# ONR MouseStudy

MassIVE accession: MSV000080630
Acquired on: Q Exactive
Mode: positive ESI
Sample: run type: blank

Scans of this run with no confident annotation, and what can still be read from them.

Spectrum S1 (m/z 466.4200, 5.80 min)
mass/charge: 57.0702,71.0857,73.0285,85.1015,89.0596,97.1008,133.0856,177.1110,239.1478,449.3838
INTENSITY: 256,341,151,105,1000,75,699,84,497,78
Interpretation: Low-mass fragments fit 97.1008 C7H13+, 89.0596 C4H9O2+, 85.1015 C6H13+, 73.0285 C3H5O2+, 71.0857 C5H11+, 57.0702 C4H9+. Possible markers: 89.0596 (polyethylene glycol unit).

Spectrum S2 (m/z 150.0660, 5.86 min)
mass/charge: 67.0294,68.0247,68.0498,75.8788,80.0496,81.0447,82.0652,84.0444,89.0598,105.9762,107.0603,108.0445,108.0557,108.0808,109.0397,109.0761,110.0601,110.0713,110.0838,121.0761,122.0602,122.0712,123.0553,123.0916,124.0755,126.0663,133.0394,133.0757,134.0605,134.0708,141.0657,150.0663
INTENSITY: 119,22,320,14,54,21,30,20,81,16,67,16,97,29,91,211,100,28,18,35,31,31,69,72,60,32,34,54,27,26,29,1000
assignment: C3H3N2+ (C4H5NO lost),-,C4H6N+ (C3H2N2O lost),-,C5H6N+ (C2H2N2O lost),C4H5N2+ (C3H3NO lost),C5H8N+ (C2N2O lost),C4H6NO+ (C3H2N2 lost),-,-,C6H7N2+ (HNCO lost),C6H6NO+ (CH2N2 lost),C5H6N3+ (C2H2O lost),-,C5H5N2O+ (C2H3N lost),-,C6H8NO+ (CN2 lost),-,-,-,-,C6H8N3+ (CO lost),C6H7N2O+ (HCN lost),-,-,-,C7H5N2O+ (NH3 lost),-,-,-,-,C7H8N3O+ (precursor)
Interpretation: Ion formula probably C7H8N3O+.

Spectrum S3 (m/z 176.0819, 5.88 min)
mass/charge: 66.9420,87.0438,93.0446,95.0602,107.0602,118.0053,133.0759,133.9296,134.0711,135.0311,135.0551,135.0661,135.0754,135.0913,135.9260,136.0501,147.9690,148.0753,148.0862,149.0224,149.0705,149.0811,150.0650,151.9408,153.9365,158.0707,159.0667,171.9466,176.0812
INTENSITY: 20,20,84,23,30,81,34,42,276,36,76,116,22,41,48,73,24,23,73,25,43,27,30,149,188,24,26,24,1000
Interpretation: Ion formula probably C9H10N3O+.

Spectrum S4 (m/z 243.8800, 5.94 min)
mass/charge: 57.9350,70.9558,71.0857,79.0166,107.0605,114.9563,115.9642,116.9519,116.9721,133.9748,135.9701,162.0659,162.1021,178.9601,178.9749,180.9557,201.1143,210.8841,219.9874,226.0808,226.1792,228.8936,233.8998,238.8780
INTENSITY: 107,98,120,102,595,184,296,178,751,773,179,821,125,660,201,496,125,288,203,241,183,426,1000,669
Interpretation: Likely inorganic or metal-containing ion.

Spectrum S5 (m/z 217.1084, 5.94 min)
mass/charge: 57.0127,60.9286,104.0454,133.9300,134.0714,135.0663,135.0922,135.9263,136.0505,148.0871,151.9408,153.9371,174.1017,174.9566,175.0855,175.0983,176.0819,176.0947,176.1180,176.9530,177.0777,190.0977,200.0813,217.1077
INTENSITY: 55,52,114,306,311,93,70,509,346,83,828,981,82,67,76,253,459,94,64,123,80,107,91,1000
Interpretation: Ion formula probably C11H13N4O+. This spectrum alone may not be enough to confirm it.

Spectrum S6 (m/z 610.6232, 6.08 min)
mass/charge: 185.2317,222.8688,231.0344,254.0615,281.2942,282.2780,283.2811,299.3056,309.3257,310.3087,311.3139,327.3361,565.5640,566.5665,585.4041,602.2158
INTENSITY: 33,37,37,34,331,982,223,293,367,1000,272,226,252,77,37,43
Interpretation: Neutral losses: C2H7N to 565.5640. Formula candidates: C38H80N3O2+ (score 0.58, explains 67%). If C38H80N3O2+: peaks explained: 565.5640 C36H73N2O2+, 327.3361 C20H43N2O+, 310.3087 C20H40NO+, 309.3257 C20H41N2+, 299.3056 C18H39N2O+, 282.2780 C18H36NO+, 281.2942 C18H37N2+.

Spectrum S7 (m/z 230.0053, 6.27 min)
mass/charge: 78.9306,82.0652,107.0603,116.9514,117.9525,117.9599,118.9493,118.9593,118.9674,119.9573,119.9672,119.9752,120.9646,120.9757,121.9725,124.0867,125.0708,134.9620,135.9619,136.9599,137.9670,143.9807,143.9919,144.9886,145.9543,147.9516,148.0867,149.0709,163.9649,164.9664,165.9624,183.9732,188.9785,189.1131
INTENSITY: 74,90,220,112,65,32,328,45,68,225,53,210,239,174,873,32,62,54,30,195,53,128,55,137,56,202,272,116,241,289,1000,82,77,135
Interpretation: Likely inorganic or metal-containing ion.

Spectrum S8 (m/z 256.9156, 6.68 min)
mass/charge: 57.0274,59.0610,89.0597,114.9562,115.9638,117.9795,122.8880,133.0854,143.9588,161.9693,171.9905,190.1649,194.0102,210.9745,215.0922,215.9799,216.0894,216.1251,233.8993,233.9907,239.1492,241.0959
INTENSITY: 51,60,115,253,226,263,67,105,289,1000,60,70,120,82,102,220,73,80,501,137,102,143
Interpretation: Likely inorganic or metal-containing ion.

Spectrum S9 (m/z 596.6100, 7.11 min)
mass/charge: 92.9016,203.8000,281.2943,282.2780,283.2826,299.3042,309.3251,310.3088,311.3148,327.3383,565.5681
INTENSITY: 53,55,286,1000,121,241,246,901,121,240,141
assignment: -,-,C18H37N2+,C18H36NO+,-,C18H39N2O+,C20H41N2+,C20H40NO+,-,C20H43N2O+,C36H73N2O2+ (CH5N lost)
Interpretation: [M+NH4]+ of C37H74N2O2; a weak lead is N-[2-(heptadecanoylamino)ethyl]octadecanamide, CCCCCCCCCCCCCCCCCC(=O)NCCNC(=O)CCCCCCCCCCCCCCCC or something close to it.
Possible structures for C37H74N2O2 [M+NH4]+ (probability): N-[2-(heptadecanoylamino)ethyl]octadecanamide, CCCCCCCCCCCCCCCCCC(=O)NCCNC(=O)CCCCCCCCCCCCCCCC, p=0.51 | none of these, p=0.49

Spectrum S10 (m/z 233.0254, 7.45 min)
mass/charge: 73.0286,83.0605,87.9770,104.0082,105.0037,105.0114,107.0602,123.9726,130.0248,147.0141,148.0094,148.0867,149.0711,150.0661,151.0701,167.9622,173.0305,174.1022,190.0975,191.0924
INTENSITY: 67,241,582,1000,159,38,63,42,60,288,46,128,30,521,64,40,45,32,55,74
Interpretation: Low-mass fragments fit 73.0286 C3H5O2+.

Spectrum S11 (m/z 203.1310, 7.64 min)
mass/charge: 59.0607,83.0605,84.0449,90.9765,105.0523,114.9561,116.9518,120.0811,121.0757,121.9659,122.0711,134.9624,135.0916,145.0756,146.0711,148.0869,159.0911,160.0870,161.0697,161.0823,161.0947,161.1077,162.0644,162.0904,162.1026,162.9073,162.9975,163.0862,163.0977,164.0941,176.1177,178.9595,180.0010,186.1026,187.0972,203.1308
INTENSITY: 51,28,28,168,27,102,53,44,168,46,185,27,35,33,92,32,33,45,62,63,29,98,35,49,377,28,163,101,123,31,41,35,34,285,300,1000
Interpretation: Low-mass fragments fit 135.0916 C8H11N2+, 120.0811 C8H10N+, 83.0605 C4H7N2+, 59.0607 C2H7N2+.

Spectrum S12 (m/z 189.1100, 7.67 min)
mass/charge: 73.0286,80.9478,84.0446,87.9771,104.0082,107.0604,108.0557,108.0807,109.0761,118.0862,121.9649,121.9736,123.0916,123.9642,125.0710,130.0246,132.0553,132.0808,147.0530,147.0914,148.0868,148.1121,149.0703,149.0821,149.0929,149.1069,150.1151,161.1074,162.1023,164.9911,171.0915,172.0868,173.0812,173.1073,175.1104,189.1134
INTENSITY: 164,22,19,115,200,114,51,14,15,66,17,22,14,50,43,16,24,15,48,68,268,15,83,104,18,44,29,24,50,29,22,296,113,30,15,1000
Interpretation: Low-mass fragments fit 118.0862 C5H12NO2+, 109.0761 C6H9N2+, 107.0604 C6H7N2+.

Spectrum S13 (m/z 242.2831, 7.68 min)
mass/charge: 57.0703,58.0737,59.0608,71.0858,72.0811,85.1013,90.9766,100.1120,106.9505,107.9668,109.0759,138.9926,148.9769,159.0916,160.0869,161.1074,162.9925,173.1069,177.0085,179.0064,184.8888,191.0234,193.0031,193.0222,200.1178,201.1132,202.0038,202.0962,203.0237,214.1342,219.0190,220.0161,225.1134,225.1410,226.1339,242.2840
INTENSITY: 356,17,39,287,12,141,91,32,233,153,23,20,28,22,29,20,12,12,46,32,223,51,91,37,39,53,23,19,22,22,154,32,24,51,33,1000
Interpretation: Composition C16H36N+; not identified further.

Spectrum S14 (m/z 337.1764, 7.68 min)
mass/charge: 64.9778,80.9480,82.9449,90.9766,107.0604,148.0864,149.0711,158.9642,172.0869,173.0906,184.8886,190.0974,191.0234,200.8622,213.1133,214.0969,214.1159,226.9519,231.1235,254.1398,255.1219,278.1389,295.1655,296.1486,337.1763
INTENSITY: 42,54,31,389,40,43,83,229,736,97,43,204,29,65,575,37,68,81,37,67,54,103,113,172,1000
assignment: -,-,-,-,C6H7N2+,C8H10N3+,C8H9N2O+,-,C10H10N3+,-,-,C10H12N3O+,-,-,C12H13N4+,C12H12N3O+,-,-,C12H15N4O+,C14H16N5+ (C4H5NO lost),-,C16H16N5+ (C2H5NO lost),C16H19N6+ (C2H2O lost),C16H18N5O+ (C2H3N lost),C18H21N6O+ (precursor)
Interpretation: Ion C18H21N6O+, likely [M+H]+ of C18H20N6O; structure open.

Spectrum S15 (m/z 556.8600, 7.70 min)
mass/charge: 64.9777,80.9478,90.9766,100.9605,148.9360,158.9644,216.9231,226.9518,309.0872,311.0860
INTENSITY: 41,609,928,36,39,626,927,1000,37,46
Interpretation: Likely inorganic or metal-containing ion.
